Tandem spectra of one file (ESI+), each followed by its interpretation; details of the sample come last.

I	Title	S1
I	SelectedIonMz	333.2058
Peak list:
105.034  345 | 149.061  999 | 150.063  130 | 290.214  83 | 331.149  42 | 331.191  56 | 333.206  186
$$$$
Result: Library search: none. Formula candidates: C15H29N2O6+, score 0.09. Retention time: 303 s.

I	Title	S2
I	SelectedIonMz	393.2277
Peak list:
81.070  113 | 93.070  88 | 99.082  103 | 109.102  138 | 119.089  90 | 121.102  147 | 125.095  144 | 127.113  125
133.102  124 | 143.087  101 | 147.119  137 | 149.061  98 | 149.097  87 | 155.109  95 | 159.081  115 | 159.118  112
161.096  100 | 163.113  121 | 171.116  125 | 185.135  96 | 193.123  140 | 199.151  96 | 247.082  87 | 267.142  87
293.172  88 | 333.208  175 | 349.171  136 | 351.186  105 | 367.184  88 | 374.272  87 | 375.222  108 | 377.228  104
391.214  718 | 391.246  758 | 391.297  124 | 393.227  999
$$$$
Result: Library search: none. No confident formula. Losses from the precursor: C2H4O2 to 333.208. By mass alone: 155.109 C9H15O2+, 109.102 C8H13+. Retention time: 301 s.

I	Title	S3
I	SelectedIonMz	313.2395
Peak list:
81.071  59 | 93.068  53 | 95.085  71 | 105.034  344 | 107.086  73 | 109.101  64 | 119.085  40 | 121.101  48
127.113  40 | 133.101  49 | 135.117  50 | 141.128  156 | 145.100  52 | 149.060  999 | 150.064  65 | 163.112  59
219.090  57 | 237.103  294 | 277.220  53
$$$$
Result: Tentative composition C18H33O4+. (p = 0.56). Retention time: 306 s.
Annotated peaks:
277.220: C18H29O2+ (loss of 2 H2O)
163.112: C11H15O+
149.060: C9H9O2+
145.100: C11H13+
141.128: C9H17O+
135.117: C10H15+
133.101: C10H13+
127.113: C8H15O+
121.101: C9H13+
119.085: C9H11+
109.101: C8H13+
107.086: C8H11+
105.034: C7H5O+
95.085: C7H11+
93.068: C7H9+
81.071: C6H9+

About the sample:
Species: Homo sapiens
Acquired on: impact
Method: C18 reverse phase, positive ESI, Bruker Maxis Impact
Clinical group: type 1 diabetes
Material: feces
Extract: methanol-water (1:1)
Dataset: SEED Grants - - Fecal
MassIVE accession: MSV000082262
